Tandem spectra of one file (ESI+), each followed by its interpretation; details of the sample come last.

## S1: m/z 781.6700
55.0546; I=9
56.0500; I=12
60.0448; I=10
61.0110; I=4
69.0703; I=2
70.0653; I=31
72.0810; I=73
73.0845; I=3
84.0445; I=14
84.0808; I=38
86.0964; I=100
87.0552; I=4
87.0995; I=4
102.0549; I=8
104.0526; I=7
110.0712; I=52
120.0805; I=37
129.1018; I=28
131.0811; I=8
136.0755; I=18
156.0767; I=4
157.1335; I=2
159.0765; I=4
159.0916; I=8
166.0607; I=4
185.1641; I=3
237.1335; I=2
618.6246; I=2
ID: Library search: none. Formula: undetermined. Small ions: 159.0916 C10H11N2+, 136.0755 C8H10NO+, 131.0811 C5H11N2O2+, 129.1018 C6H13N2O+, 120.0805 C8H10N+, 110.0712 C5H8N3+, 102.0549 C4H8NO2+, 86.0964 C5H12N+, 84.0808 C5H10N+, 84.0445 C4H6NO+, 72.0810 C4H10N+, 70.0653 C4H8N+, 60.0448 C2H6NO+, 55.0546 C4H7+. Eluted at 5.4 min.

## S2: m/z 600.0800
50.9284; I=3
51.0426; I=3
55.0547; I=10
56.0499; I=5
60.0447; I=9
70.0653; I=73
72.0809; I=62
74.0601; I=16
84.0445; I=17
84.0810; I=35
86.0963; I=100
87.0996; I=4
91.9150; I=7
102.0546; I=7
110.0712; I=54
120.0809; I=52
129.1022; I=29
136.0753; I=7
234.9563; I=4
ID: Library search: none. Formula: undetermined. Small ions: 136.0753 C8H10NO+, 129.1022 C6H13N2O+, 120.0809 C8H10N+, 110.0712 C5H8N3+, 102.0546 C4H8NO2+, 86.0963 C5H12N+, 84.0810 C5H10N+, 84.0445 C4H6NO+, 74.0601 C3H8NO+, 72.0809 C4H10N+, 70.0653 C4H8N+, 60.0447 C2H6NO+, 55.0547 C4H7+. Eluted at 5.4 min.

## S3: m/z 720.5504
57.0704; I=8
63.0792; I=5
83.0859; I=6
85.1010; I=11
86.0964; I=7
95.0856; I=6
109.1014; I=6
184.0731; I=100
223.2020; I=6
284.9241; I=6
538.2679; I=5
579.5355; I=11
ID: Best ion formula, uncertain: C39H79NO8P+. A better scan would help confirm this. Eluted at 9.1 min.
Peak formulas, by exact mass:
57.0704 C4H9+
83.0859 C6H11+
85.1010 C6H13+
86.0964 C5H12N+
95.0856 C7H11+
109.1014 C8H13+
184.0731 C5H15NO4P+
579.5355 C37H71O4+

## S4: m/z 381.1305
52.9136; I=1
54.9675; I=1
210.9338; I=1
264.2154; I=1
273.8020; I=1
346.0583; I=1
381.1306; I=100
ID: Best ion formula, uncertain: C20H22NaO6+. A better scan would help confirm this. Eluted at 5.8 min.

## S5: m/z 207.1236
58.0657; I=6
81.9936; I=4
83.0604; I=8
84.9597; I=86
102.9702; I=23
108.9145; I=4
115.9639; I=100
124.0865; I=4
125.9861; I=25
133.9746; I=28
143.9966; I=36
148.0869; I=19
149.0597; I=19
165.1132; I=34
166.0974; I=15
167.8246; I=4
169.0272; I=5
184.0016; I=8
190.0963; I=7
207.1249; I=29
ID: Best ion formula, uncertain: C10H15N4O+. Another ion of the same compound would help confirm this. Much of the strong signal is not assigned to this ion. Eluted at 7.4 min.

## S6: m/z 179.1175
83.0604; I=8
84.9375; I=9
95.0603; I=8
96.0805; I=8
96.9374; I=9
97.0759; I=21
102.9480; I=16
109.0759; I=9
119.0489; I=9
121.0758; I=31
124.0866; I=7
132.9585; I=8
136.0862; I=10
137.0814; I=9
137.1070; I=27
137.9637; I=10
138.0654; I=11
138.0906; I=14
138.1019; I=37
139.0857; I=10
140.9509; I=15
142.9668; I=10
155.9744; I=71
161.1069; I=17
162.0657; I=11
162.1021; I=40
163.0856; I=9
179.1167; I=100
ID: Best ion formula, uncertain: C10H15N2O+. The call may need more than this one scan. Eluted at 11.8 min.

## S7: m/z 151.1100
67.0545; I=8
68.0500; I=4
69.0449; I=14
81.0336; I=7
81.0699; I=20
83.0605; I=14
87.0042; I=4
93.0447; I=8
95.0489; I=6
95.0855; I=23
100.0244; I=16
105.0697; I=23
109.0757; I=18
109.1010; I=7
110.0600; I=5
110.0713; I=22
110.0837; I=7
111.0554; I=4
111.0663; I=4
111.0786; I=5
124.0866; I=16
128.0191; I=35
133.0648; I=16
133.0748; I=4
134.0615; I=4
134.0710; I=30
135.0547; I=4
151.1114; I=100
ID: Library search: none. Formula: undetermined. Small ions: 124.0866 C6H10N3+, 110.0713 C5H8N3+, 109.1010 C8H13+, 109.0757 C6H9N2+, 105.0697 C8H9+, 95.0855 C7H11+, 95.0489 C6H7O+, 93.0447 C5H5N2+, 83.0605 C4H7N2+, 81.0699 C6H9+, 81.0336 C5H5O+. Eluted at 6.6 min.

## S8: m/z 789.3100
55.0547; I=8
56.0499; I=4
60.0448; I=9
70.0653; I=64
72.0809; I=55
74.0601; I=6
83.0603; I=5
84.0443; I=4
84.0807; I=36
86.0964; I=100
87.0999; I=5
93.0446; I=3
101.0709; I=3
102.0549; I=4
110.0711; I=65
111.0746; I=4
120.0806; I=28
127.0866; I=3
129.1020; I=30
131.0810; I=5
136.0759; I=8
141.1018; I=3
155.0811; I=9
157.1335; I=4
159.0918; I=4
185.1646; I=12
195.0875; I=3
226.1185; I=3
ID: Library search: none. Formula: undetermined. Small ions: 155.0811 C7H11N2O2+, 136.0759 C8H10NO+, 129.1020 C6H13N2O+, 120.0806 C8H10N+, 110.0711 C5H8N3+, 86.0964 C5H12N+, 84.0807 C5H10N+, 74.0601 C3H8NO+, 72.0809 C4H10N+, 70.0653 C4H8N+, 60.0448 C2H6NO+, 55.0547 C4H7+. Eluted at 5.4 min.

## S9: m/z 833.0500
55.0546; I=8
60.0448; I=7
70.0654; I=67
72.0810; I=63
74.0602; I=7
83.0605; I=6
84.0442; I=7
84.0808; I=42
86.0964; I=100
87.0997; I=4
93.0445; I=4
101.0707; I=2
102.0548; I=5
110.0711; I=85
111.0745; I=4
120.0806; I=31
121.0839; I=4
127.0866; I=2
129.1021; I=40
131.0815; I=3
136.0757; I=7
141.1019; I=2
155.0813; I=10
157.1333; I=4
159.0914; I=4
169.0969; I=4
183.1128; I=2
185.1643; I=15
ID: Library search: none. Formula: undetermined. Small ions: 155.0813 C7H11N2O2+, 136.0757 C8H10NO+, 129.1021 C6H13N2O+, 120.0806 C8H10N+, 110.0711 C5H8N3+, 86.0964 C5H12N+, 84.0808 C5H10N+, 84.0442 C4H6NO+, 83.0605 C4H7N2+, 74.0602 C3H8NO+, 72.0810 C4H10N+, 70.0654 C4H8N+, 60.0448 C2H6NO+, 55.0546 C4H7+. Eluted at 5.4 min.

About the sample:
Source: Mus musculus
Mass spectrometer: Q Exactive
Preparation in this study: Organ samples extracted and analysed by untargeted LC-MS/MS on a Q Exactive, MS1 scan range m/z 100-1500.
Material: blood
Sex: female
Project: ABX 3D Mouse Plates 22-28
